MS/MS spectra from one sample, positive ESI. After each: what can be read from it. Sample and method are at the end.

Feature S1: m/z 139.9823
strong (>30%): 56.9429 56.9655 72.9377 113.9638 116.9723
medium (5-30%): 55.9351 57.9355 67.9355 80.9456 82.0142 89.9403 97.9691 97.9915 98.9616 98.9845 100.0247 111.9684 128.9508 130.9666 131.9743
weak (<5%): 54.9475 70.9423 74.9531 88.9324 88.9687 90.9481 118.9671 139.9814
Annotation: Reads as inorganic or metal-containing ion. Retention 374 s.

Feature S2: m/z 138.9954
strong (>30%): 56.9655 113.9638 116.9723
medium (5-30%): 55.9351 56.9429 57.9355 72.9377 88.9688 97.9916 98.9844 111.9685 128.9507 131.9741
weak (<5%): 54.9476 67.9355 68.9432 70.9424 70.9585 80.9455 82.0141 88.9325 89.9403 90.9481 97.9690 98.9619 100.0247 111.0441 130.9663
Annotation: Reads as inorganic or metal-containing ion. Retention 375 s.

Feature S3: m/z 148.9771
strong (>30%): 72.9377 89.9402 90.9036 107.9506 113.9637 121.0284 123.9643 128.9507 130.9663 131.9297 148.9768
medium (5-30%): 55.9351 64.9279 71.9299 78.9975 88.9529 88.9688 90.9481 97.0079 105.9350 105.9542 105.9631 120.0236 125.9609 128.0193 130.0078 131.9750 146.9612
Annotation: Reads as inorganic or metal-containing ion. Retention 370 s.

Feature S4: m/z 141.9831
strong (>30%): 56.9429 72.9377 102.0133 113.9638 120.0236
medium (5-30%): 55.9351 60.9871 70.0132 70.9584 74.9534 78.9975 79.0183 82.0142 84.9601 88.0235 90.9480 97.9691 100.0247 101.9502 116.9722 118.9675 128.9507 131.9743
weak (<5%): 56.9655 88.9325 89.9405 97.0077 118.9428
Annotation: Reads as inorganic or metal-containing ion. Retention 374 s.

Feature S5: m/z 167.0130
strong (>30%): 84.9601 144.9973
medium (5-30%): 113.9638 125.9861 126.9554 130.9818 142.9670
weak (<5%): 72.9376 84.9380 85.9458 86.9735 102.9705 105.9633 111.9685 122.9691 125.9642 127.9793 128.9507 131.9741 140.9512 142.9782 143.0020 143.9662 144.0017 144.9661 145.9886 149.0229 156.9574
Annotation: Reads as inorganic or metal-containing ion. Retention 373 s.

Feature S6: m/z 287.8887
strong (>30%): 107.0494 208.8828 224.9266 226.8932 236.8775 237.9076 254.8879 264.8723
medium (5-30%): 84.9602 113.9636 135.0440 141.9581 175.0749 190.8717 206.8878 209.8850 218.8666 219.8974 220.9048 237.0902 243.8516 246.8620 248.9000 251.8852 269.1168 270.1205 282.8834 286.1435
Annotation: Reads as inorganic or metal-containing ion. Retention 374 s.

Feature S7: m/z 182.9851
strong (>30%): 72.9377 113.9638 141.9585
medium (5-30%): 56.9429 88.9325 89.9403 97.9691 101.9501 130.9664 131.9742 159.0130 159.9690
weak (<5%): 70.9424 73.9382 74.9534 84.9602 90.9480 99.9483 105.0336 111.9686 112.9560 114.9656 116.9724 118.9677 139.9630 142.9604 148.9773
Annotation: Reads as inorganic or metal-containing ion. Retention 375 s.

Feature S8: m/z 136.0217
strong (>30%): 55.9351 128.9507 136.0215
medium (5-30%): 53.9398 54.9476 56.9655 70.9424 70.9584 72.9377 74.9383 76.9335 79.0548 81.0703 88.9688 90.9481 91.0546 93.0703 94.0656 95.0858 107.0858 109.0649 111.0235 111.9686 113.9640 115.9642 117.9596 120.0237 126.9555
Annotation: No formula scored well. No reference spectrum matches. Retention 373 s.

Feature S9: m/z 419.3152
strong (>30%): 57.0706 [C4H9+] 71.0861 [C5H11+] 85.1016 [C6H13+] 149.0232 [C8H5O3+]
medium (5-30%): 68.9645 72.0892 84.9602 248.8999 266.9114 266.9586
Annotation: Ion C26H43O4+, likely [M+H]+ of C26H42O4; structure open. Retention 372 s.
Ranked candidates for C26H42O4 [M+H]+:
- Diisononyl phthalate, CC(C)CCCCCCOC(=O)c1ccccc1C(=O)OCCCCCCC(C)C, p=30%
- Bis(3,5,5-trimethylhexyl) phthalate, CC(CCOC(=O)c1ccccc1C(=O)OCCC(C)CC(C)(C)C)CC(C)(C)C, p=5%
- bis(2,4-dimethylheptyl) benzene-1,2-dicarboxylate, CCCC(C)CC(C)COC(=O)c1ccccc1C(=O)OCC(C)CC(C)CCC, p=3%
- none of these, p=62%

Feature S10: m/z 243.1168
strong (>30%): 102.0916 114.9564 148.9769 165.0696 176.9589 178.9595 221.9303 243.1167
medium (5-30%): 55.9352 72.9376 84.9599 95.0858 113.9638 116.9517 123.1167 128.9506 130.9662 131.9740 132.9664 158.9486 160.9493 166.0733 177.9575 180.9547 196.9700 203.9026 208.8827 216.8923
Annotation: Best ion formula, uncertain: C19H15+. Much of the strong signal is not assigned to this ion. Retention 374 s.

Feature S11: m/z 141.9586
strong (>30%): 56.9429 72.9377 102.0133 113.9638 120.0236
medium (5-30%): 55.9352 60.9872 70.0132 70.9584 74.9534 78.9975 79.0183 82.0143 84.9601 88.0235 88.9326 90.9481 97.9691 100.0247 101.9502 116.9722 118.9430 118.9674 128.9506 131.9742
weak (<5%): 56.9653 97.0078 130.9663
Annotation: Reads as inorganic or metal-containing ion. Retention 371 s.

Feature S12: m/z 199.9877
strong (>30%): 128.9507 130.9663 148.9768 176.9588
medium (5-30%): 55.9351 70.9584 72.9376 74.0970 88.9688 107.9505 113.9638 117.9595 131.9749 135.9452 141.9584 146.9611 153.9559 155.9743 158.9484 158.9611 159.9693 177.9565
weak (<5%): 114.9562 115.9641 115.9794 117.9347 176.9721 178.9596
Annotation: Reads as inorganic or metal-containing ion. Retention 371 s.

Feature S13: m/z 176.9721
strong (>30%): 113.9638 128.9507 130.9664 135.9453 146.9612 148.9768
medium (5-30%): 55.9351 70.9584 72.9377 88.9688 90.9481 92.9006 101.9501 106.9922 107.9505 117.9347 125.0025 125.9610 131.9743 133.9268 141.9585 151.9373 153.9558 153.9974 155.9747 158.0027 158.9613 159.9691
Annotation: Reads as inorganic or metal-containing ion. Retention 372 s.

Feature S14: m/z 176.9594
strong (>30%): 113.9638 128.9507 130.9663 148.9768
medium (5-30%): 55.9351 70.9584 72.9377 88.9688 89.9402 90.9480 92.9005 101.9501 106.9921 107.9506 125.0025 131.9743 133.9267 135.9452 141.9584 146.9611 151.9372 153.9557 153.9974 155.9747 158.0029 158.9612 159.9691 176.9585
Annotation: Reads as inorganic or metal-containing ion. Retention 372 s.

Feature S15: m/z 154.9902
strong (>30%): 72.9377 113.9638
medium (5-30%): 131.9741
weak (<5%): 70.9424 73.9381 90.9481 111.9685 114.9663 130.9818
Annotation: Reads as inorganic or metal-containing ion. Retention 371 s.

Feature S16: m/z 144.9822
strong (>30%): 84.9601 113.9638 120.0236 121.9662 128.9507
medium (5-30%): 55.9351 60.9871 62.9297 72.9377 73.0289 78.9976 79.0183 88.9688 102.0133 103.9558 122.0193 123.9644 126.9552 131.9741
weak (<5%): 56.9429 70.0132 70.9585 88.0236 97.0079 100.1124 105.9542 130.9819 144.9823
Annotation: Reads as inorganic or metal-containing ion. A better scan would help confirm this. Retention 374 s.

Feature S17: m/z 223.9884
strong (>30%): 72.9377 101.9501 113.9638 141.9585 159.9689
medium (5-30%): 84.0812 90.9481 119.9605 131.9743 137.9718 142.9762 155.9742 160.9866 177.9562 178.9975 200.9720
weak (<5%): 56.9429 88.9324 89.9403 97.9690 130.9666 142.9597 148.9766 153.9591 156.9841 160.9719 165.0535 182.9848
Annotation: Reads as inorganic or metal-containing ion. Retention 374 s.

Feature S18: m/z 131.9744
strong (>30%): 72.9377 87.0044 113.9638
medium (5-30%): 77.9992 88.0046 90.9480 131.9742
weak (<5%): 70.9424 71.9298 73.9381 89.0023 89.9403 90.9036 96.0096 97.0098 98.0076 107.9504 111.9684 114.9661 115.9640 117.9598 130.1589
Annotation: Likely iron adduct ion: FeC2H6NO2+. Retention 374 s.

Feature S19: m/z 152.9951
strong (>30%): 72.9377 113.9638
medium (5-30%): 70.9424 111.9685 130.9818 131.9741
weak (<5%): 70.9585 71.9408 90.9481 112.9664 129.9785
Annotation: Reads as inorganic or metal-containing ion. Retention 373 s.

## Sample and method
Sample origin: Nelumbo nucifera
Mass spectrometer: Q Exactive
Study design: Lotus leaf (Nelumbinis Folium) was analysed by LC-MS/MS for a GNPS molecular networking workshop.
Sample: material: leaf; method: Q Exactive
Dataset: Workshop molecular network
Accession: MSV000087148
